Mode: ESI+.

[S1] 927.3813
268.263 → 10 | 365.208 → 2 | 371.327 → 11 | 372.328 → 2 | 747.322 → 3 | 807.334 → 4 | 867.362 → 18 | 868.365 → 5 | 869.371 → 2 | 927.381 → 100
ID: Losses from the precursor: C2H4O2 to 867.362, C6H12O6 to 747.322. No formula scored well. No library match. tR 4.0 min.

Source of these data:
Sample origin: Homo sapiens
Mass spectrometer: maXis
Material: skin
Clinical group: healthy
Project: DrugMetabolism
